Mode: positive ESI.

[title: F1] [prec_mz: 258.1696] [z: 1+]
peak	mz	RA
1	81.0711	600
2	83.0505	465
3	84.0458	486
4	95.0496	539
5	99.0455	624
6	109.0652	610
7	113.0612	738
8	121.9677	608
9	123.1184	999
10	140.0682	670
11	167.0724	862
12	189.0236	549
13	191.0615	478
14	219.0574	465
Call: Small ions: 109.0652 C7H9O+, 95.0496 C6H7O+. Retention time: 0.7 min.

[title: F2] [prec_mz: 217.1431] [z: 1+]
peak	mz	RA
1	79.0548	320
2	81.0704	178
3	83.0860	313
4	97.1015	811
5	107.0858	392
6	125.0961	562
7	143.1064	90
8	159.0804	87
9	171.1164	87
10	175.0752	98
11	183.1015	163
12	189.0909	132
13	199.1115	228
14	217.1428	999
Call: Tentatively the lipid MG 8:1 (C11H20O4, [M+H]+). Retention time: 2.2 min.

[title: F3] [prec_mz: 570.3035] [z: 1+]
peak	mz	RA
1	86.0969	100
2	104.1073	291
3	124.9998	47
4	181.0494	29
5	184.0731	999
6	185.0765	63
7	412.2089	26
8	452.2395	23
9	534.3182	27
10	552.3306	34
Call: Small ions: 104.1073 C5H14NO+, 86.0969 C5H12N+. Often a marker: 104.1073 (choline); isomers are possible. Tentative formulas, best first: C30H45NNaO8+ (score 0.11, explains 80%). Retention time: 3.2 min.

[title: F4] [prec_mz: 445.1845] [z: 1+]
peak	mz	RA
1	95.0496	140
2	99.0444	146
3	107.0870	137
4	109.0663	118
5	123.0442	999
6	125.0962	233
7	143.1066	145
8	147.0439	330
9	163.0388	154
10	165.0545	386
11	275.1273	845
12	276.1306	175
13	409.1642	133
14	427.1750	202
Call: Neutral losses: H2O to 427.1750, 2 H2O to 409.1642. Small ions: 123.0442 C7H7O2+, 99.0444 C5H7O2+, 95.0496 C6H7O+. Retention time: 3.4 min.

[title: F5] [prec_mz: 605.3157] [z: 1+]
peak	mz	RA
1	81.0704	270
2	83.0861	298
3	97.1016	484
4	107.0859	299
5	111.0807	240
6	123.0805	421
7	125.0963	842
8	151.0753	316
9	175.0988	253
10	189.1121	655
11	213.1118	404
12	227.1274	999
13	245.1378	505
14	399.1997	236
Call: Small ions: 111.0807 C7H11O+, 107.0859 C8H11+, 97.1016 C7H13+, 83.0861 C6H11+, 81.0704 C6H9+. Tentative formulas, best first: C29H49O13+ (score 0.77, explains 92%). Retention time: 4.3 min.

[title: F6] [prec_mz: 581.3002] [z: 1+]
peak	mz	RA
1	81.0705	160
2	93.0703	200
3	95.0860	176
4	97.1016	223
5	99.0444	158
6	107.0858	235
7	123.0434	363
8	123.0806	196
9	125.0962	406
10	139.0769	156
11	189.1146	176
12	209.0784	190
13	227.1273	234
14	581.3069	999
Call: Small ions: 107.0858 C8H11+, 97.1016 C7H13+, 95.0860 C7H11+, 93.0703 C7H9+, 81.0705 C6H9+. Retention time: 4.5 min.

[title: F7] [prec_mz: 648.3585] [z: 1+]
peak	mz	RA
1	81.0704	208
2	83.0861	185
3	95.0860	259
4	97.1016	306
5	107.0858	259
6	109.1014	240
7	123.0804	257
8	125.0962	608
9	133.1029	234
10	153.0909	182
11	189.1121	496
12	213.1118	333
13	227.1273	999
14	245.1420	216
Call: Best ion formula, uncertain: C31H54NO13+. This ion alone may not settle the call. Retention time: 4.6 min.

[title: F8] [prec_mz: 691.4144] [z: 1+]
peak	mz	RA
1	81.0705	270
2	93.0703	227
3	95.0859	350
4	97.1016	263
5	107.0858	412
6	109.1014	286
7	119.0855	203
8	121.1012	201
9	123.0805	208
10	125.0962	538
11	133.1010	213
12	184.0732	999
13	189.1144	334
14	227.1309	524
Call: Small ions: 109.1014 C8H13+, 107.0858 C8H11+, 97.1016 C7H13+, 95.0859 C7H11+, 81.0705 C6H9+. Tentative formulas, best first: C37H59N2O10+ (score 0.16, explains 100%). Retention time: 5.0 min.

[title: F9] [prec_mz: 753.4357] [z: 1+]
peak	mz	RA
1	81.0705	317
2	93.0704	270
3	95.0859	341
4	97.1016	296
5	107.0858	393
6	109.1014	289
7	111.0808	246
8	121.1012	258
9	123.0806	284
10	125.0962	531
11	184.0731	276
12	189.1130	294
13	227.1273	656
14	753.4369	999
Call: Small ions: 109.1014 C8H13+, 107.0858 C8H11+, 97.1016 C7H13+, 95.0859 C7H11+, 81.0705 C6H9+. Tentative formulas, best first: C47H61O8+ (score 0.36, explains 100%). Retention time: 5.0 min.

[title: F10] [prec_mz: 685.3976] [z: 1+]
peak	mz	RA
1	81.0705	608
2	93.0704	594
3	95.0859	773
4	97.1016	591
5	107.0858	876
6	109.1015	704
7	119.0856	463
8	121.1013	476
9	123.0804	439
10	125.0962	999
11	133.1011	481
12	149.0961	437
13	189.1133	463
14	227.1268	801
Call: Small ions: 109.1015 C8H13+, 107.0858 C8H11+, 95.0859 C7H11+, 93.0704 C7H9+, 81.0705 C6H9+. Tentative formulas, best first: C32H61O15+ (score 0.22, explains 95%). Retention time: 5.1 min.

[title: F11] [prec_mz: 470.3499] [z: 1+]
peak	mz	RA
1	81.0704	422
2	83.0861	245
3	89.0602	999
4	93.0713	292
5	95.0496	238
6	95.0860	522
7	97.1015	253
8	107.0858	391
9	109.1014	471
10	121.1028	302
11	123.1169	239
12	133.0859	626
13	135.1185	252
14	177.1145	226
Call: Small ions: 109.1014 C8H13+, 107.0858 C8H11+, 95.0860 C7H11+, 89.0602 C4H9O2+, 81.0704 C6H9+. Often a marker: 89.0602 (polyethylene glycol unit); isomers are possible. Retention time: 5.6 min.

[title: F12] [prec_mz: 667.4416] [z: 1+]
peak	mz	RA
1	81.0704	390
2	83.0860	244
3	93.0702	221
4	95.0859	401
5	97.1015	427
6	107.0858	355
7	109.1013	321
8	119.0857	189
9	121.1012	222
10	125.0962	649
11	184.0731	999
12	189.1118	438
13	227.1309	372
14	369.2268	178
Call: Small ions: 109.1013 C8H13+, 107.0858 C8H11+, 97.1015 C7H13+, 95.0859 C7H11+, 81.0704 C6H9+. Retention time: 5.6 min.

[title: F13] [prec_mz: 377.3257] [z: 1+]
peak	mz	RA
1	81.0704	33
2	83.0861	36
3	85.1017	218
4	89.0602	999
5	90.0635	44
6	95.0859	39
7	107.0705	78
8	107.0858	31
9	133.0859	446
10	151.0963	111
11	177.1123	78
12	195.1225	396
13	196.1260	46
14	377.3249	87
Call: Tentatively 2-[2-[2-(2-tridecoxyethoxy)ethoxy]ethoxy]ethanol, CCCCCCCCCCCCCOCCOCCOCCOCCO or a related isomer (C21H44O5, [M+H]+). Class: Organooxygen compounds. Retention time: 5.7 min.
Possible structures for C21H44O5 [M+H]+ (probability): 2-[2-[2-(2-tridecoxyethoxy)ethoxy]ethoxy]ethanol, CCCCCCCCCCCCCOCCOCCOCCOCCO: 0.61 | none of these: 0.39

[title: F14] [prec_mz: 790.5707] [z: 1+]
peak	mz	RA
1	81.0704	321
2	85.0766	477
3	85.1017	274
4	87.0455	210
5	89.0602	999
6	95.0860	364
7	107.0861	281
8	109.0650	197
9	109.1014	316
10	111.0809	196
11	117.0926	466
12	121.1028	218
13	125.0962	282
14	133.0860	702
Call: Small ions: 109.1014 C8H13+, 95.0860 C7H11+, 89.0602 C4H9O2+, 85.0766 C4H9N2+, 81.0704 C6H9+. Often a marker: 89.0602 (polyethylene glycol unit); isomers are possible. Retention time: 5.8 min.

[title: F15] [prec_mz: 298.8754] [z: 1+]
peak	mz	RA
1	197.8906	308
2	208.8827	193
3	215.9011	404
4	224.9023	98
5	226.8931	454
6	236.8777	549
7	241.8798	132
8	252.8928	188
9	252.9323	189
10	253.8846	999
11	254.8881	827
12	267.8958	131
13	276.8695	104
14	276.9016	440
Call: Likely inorganic or metal-containing ion. Retention time: 7.9 min.

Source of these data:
Source given for the study: drinking fountain
Mass spectrometer: Q Exactive
Preparation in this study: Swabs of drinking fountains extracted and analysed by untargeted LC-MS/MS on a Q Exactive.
Material: drinking fountain swab
Setting: public drinking fountain
Dataset: Wide MS Course Human Habitat Group 5
